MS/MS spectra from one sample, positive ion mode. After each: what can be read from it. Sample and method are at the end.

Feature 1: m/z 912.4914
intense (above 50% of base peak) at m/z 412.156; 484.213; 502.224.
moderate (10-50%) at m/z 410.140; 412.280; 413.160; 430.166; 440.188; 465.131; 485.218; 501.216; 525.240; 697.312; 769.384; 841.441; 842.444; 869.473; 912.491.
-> Unknown. Retention time: 441 s.

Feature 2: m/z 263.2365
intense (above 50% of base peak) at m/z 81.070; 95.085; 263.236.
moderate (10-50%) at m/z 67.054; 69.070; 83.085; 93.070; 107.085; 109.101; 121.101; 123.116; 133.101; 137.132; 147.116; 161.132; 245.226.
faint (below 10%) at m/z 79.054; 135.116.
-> Composition C18H31O+; not identified further. Confidence 1.00. Retention time: 431 s.
Annotated peaks: 263.236 precursor; 245.226 C18H29+ (H2O lost); 161.132 C12H17+ (C6H14O lost); 147.116 C11H15+ (C7H16O lost); 137.132 C10H17+ (C8H14O lost); 135.116 C10H15+ (C8H16O lost); 133.101 C10H13+ (C8H18O lost); 123.116 C9H15+ (C9H16O lost); 109.101 C8H13+ (C10H18O lost); 107.085 C8H11+ (C10H20O lost); 95.085 C7H11+ (C11H20O lost); 93.070 C7H9+ (C11H22O lost); 83.085 C6H11+ (C12H20O lost); 81.070 C6H9+ (C12H22O lost); 79.054 C6H7+ (C12H24O lost); 69.070 C5H9+ (C13H22O lost); 67.054 C5H7+ (C13H24O lost)

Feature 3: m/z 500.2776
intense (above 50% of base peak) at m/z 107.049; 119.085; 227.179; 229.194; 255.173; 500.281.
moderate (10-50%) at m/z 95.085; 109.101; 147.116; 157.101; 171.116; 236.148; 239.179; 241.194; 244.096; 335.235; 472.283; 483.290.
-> Tentative composition C32H38NO4+. Another ion of the same compound would help confirm this. Confidence 0.84. Retention time: 422 s.
Annotated peaks: 500.281 precursor; 472.283 C31H38NO3+ (CO lost); 335.235 C24H31O+ (C8H7NO3 lost); 255.173 C18H23O+; 244.096 C14H14NO3+; 241.194 C18H25+; 239.179 C18H23+; 229.194 C17H25+; 227.179 C17H23+; 171.116 C13H15+; 157.101 C12H13+; 147.116 C11H15+; 119.085 C9H11+; 109.101 C8H13+; 107.049 C7H7O+; 95.085 C7H11+

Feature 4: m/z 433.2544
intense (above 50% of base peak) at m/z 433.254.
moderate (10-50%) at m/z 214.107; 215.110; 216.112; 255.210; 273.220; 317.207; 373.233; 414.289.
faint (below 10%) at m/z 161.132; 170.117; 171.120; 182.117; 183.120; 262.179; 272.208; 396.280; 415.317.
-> Tentative composition C23H38NaO6+. A better scan would help confirm this. Retention time: 425 s.

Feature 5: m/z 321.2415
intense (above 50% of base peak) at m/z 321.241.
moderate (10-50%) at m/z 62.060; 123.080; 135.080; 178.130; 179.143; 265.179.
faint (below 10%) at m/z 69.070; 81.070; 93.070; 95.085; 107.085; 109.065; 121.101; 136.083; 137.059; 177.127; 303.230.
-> Tentatively the lipid FA 20:4;O (C20H32O3, [M+H]+). Confidence 0.50. Retention time: 416 s.
Annotated peaks: 321.241 precursor; 303.230 C20H31O2+ (H2O lost); 265.179 C16H25O3+ (C4H8 lost); 179.143 C12H19O+ (C8H14O2 lost); 177.127 C12H17O+ (C8H16O2 lost); 137.059 C8H9O2+ (C12H24O lost); 135.080 C9H11O+ (C11H22O2 lost); 123.080 C8H11O+ (C12H22O2 lost); 109.065 C7H9O+; 107.085 C8H11+; 95.085 C7H11+; 93.070 C7H9+; 81.070 C6H9+; 69.070 C5H9+

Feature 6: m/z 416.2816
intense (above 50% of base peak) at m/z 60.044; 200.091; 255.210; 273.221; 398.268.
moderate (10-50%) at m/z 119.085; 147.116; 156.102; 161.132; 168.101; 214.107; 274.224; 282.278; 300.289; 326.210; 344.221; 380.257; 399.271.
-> Fragments with one fitting formula: 161.132 C12H17+, 156.102 C8H14NO2+, 147.116 C11H15+, 119.085 C9H11+, 60.044 C2H6NO+. Retention time: 433 s.

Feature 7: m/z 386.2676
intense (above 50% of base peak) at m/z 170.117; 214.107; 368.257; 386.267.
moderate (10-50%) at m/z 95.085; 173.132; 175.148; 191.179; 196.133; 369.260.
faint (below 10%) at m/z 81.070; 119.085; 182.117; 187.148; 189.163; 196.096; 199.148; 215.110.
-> Ion C24H36NO3+, likely [M+H]+ of C24H35NO3; structure open. Confidence 0.91. Retention time: 421 s.
Annotated peaks: 386.267 precursor; 368.257 C24H34NO2+ (H2O lost); 199.148 C15H19+ (C9H17NO3 lost); 196.133 C11H18NO2+ (C13H18O lost); 196.096 C10H14NO3+ (C14H22 lost); 191.179 C14H23+ (C10H13NO3 lost); 189.163 C14H21+ (C10H15NO3 lost); 187.148 C14H19+ (C10H17NO3 lost); 182.117 C10H16NO2+; 175.148 C13H19+; 173.132 C13H17+; 170.117 C9H16NO2+; 119.085 C9H11+; 95.085 C7H11+; 81.070 C6H9+

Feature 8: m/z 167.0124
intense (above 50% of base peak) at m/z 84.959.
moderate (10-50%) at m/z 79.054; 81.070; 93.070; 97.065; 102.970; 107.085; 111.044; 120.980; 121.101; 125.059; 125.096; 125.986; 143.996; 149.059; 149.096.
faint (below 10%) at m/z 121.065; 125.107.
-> Tentative composition C11H3O2+. Possibly formed in the source. Much of the strong signal is not assigned to this ion. Retention time: 441 s.

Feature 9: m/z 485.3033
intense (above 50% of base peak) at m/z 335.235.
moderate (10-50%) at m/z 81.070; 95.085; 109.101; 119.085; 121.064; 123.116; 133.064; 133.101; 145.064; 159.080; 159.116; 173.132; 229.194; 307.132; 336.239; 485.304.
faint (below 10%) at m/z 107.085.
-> Tentative formulas, best first: C33H41O3+, score 0.58; C25H45N2O5S+, score 0.42. Assuming C33H41O3+: peaks explained: 335.235 C24H31O+, 307.132 C20H19O3+, 229.194 C17H25+, 173.132 C13H17+, 159.116 C12H15+, 159.080 C11H11O+, 145.064 C10H9O+, 133.101 C10H13+, 133.064 C9H9O+, 123.116 C9H15+, 121.064 C8H9O+, 119.085 C9H11+, 109.101 C8H13+, 107.085 C8H11+, 95.085 C7H11+, 81.070 C6H9+. Retention time: 427 s.

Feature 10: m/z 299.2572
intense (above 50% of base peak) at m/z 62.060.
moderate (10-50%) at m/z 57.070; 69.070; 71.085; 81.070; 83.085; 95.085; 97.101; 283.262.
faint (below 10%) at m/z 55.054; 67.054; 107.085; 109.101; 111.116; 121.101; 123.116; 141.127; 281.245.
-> Ion C18H35O3+, likely [M+H]+ of C18H34O3; structure open. Retention time: 413 s.

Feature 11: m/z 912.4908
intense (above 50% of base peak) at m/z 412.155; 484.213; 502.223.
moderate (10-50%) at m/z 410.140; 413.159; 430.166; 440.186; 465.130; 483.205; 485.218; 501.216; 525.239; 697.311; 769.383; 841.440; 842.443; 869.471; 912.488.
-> No annotation. Retention time: 419 s.

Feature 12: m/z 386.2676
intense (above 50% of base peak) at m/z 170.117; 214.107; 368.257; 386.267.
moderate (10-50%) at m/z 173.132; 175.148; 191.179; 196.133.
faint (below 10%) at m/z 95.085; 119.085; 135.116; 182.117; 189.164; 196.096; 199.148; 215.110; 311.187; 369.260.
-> Ion C24H36NO3+, likely [M+H]+ of C24H35NO3; structure open. Confidence 0.92. Retention time: 433 s.
Annotated peaks: 386.267 precursor; 368.257 C24H34NO2+ (H2O lost); 199.148 C15H19+ (C9H17NO3 lost); 196.133 C11H18NO2+ (C13H18O lost); 196.096 C10H14NO3+ (C14H22 lost); 191.179 C14H23+ (C10H13NO3 lost); 189.164 C14H21+ (C10H15NO3 lost); 182.117 C10H16NO2+; 175.148 C13H19+; 173.132 C13H17+; 170.117 C9H16NO2+; 135.116 C10H15+; 119.085 C9H11+; 95.085 C7H11+

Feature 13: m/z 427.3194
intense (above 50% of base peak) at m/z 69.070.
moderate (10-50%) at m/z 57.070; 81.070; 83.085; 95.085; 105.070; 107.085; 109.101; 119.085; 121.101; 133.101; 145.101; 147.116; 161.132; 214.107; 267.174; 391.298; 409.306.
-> Ion C28H43O3+, likely [M+H]+ of C28H42O3; structure open. Confidence 0.78. Retention time: 435 s.
Candidates for C28H42O3 [M+H]+, with the chance of each: 5,8-Epidioxyergosta-6,9(11),22-trien-3-ol, CC(C)C(C)C=CC(C)C1CCC2C34C=CC5(CC(O)CCC5(C)C3=CCC12C)OO4 (0.07); CC(C)C(C)C=CC(C)C1CCC2C3C(=O)C4OC45CC(O)CCC5(C)C3=CCC12C (0.06); none of these (0.87)
Annotated peaks: 391.298 C28H39O+ (2 H2O lost); 267.174 C19H23O+ (C9H20O2 lost); 161.132 C12H17+; 147.116 C11H15+; 145.101 C11H13+; 133.101 C10H13+; 119.085 C9H11+; 109.101 C8H13+; 107.085 C8H11+; 105.070 C8H9+; 95.085 C7H11+; 83.085 C6H11+; 81.070 C6H9+; 69.070 C5H9+; 57.070 C4H9+

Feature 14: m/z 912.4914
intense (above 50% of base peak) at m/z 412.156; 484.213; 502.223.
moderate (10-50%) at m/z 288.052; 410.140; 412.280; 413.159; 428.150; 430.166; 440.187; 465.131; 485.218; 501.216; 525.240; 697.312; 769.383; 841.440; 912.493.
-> Unassigned. Retention time: 408 s.

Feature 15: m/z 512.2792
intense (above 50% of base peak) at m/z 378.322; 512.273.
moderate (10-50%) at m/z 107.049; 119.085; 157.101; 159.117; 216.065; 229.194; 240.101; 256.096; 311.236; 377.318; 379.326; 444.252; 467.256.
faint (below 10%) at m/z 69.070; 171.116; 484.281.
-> Fragments with one fitting formula: 171.116 C13H15+, 159.117 C12H15+, 157.101 C12H13+, 119.085 C9H11+, 107.049 C7H7O+, 69.070 C5H9+. Retention time: 444 s.

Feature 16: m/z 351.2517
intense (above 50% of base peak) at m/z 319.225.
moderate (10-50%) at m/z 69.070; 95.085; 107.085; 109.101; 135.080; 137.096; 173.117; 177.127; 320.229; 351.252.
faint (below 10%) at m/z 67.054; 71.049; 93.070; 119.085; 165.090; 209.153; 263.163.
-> Ion C21H35O4+, likely [M+H]+ of C21H34O4; structure open. Confidence 0.81. Retention time: 426 s.
Annotated peaks: 351.252 precursor; 319.225 C20H31O3+ (CH4O lost); 263.163 C16H23O3+ (C5H12O lost); 209.153 C13H21O2+ (C8H14O2 lost); 177.127 C12H17O+ (C9H18O3 lost); 173.117 C9H17O3+ (C12H18O lost); 165.090 C10H13O2+ (C11H22O2 lost); 137.096 C9H13O+; 135.080 C9H11O+; 119.085 C9H11+; 109.101 C8H13+; 107.085 C8H11+; 95.085 C7H11+; 93.070 C7H9+; 71.049 C4H7O+; 69.070 C5H9+; 67.054 C5H7+

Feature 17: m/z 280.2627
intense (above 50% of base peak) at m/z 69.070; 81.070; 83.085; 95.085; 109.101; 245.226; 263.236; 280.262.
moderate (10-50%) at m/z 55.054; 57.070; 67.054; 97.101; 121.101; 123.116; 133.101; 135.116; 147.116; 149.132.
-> Tentatively the lipid FA 18:2 amide (C18H33NO, [M+H]+). Confidence 0.66. Retention time: 449 s.
Annotated peaks: 280.262 precursor; 263.236 C18H31O+ (NH3 lost); 245.226 C18H29+ (H2O + NH3 lost); 149.132 C11H17+ (C7H17NO lost); 147.116 C11H15+ (C7H19NO lost); 135.116 C10H15+ (C8H19NO lost); 133.101 C10H13+ (C8H21NO lost); 123.116 C9H15+ (C9H19NO lost); 109.101 C8H13+ (C10H21NO lost); 97.101 C7H13+ (C11H21NO lost); 95.085 C7H11+ (C11H23NO lost); 83.085 C6H11+ (C12H23NO lost); 81.070 C6H9+ (C12H25NO lost); 69.070 C5H9+; 67.054 C5H7+; 57.070 C4H9+; 55.054 C4H7+

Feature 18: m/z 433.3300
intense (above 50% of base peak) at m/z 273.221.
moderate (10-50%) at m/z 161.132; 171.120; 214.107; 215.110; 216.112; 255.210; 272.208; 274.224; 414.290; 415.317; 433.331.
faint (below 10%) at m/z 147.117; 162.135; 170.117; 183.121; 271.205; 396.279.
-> Tentative composition C27H45O4+. Another ion of the same compound would help confirm this. Retention time: 444 s.

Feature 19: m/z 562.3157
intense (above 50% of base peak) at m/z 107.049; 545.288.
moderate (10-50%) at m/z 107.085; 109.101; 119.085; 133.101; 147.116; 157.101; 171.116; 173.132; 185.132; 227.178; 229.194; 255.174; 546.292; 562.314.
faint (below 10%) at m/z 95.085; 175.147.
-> Tentative composition C34H44NO6+. Confidence 0.60. Retention time: 430 s.
Annotated peaks: 562.314 precursor; 545.288 C34H41O6+ (NH3 lost); 255.174 C18H23O+; 229.194 C17H25+; 227.178 C17H23+; 185.132 C14H17+; 175.147 C13H19+; 173.132 C13H17+; 171.116 C13H15+; 157.101 C12H13+; 147.116 C11H15+; 133.101 C10H13+; 119.085 C9H11+; 109.101 C8H13+; 107.085 C8H11+; 107.049 C7H7O+; 95.085 C7H11+

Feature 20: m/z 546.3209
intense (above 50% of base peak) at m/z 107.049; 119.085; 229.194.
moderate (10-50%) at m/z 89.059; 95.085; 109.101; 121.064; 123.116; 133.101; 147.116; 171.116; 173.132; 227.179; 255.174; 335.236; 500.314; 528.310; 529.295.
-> Ion C34H44NO5+, likely [M+H]+ of C34H43NO5; structure open. Confidence 0.88. Retention time: 430 s.
Annotated peaks: 529.295 C34H41O5+ (NH3 lost); 528.310 C34H42NO4+ (H2O lost); 500.314 C33H42NO3+ (CH2O2 lost); 335.236 C24H31O+; 255.174 C18H23O+; 229.194 C17H25+; 227.179 C17H23+; 173.132 C13H17+; 171.116 C13H15+; 147.116 C11H15+; 133.101 C10H13+; 123.116 C9H15+; 121.064 C8H9O+; 119.085 C9H11+; 109.101 C8H13+; 107.049 C7H7O+; 95.085 C7H11+

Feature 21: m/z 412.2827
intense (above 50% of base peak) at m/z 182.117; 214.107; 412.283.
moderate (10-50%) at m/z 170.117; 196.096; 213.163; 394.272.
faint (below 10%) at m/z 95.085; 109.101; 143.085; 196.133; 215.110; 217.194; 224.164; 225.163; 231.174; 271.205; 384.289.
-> Composition C26H38NO3+; not identified further. Confidence 0.99. Retention time: 438 s.
Annotated peaks: 412.283 precursor; 394.272 C26H36NO2+ (H2O lost); 384.289 C25H38NO2+ (CO lost); 271.205 C19H27O+ (C7H11NO2 lost); 231.174 C16H23O+ (C10H15NO2 lost); 225.163 C17H21+ (C9H17NO3 lost); 224.164 C13H22NO2+ (C13H16O lost); 217.194 C16H25+ (C10H13NO3 lost); 213.163 C16H21+ (C10H17NO3 lost); 196.133 C11H18NO2+; 196.096 C10H14NO3+; 182.117 C10H16NO2+; 170.117 C9H16NO2+; 143.085 C11H11+; 109.101 C8H13+; 95.085 C7H11+

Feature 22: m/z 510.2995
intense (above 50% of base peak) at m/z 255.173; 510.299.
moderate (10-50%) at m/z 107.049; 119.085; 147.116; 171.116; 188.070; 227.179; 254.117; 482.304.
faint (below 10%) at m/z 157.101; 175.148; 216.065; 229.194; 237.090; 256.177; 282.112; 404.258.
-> Tentative composition C34H40NO3+. Another ion of the same compound would help confirm this. Confidence 0.80. Retention time: 414 s.
Annotated peaks: 510.299 precursor; 482.304 C33H40NO2+ (CO lost); 404.258 C27H34NO2+ (C7H6O lost); 282.112 C17H16NO3+; 255.173 C18H23O+; 254.117 C16H16NO2+; 237.090 C16H13O2+; 229.194 C17H25+; 227.179 C17H23+; 216.065 C12H10NO3+; 188.070 C11H10NO2+; 175.148 C13H19+; 171.116 C13H15+; 157.101 C12H13+; 147.116 C11H15+; 119.085 C9H11+; 107.049 C7H7O+

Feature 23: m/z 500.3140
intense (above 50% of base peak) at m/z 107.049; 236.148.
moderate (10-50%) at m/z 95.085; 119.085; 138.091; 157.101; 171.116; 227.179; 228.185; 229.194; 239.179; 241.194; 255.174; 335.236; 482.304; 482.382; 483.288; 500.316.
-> Losses from the precursor: NH3 to 483.288, H2O to 482.304. Fragments with one fitting formula: 171.116 C13H15+, 157.101 C12H13+, 138.091 C8H12NO+, 119.085 C9H11+, 107.049 C7H7O+, 95.085 C7H11+. Tentative formulas, best first: C25H46N3O5S+, score 0.46. Retention time: 415 s.

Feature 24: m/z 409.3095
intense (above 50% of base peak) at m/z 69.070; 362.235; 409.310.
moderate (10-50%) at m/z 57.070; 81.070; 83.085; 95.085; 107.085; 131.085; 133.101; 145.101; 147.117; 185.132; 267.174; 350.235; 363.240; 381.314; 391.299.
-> Tentative composition C28H41O2+. Confidence 0.81. Retention time: 432 s.
Annotated peaks: 409.310 precursor; 391.299 C28H39O+ (H2O lost); 381.314 C27H41O+ (CO lost); 267.174 C19H23O+ (C9H18O lost); 185.132 C14H17+; 147.117 C11H15+; 145.101 C11H13+; 133.101 C10H13+; 131.085 C10H11+; 107.085 C8H11+; 95.085 C7H11+; 83.085 C6H11+; 81.070 C6H9+; 69.070 C5H9+; 57.070 C4H9+

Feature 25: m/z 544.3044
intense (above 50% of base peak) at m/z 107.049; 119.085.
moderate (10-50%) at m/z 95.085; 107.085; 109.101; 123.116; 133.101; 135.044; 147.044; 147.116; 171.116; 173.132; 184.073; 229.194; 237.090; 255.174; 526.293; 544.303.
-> Losses from the precursor: H2O to 526.293. Tentative formulas, best first: C34H42NO5+, score 0.90. Assuming C34H42NO5+: fragment formulas: 526.293 C34H40NO4+, 255.174 C18H23O+, 237.090 C16H13O2+, 229.194 C17H25+, 173.132 C13H17+, 171.116 C13H15+, 147.116 C11H15+, 147.044 C9H7O2+, 135.044 C8H7O2+, 133.101 C10H13+, 123.116 C9H15+, 119.085 C9H11+, 109.101 C8H13+, 107.085 C8H11+, 107.049 C7H7O+, 95.085 C7H11+. Retention time: 409 s.

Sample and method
Organism or sample type: Alternaria
MS platform: Q Exactive
Sample: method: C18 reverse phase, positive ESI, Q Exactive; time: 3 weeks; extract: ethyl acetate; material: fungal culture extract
Project: Chemical and Genetic Fungal Diversity
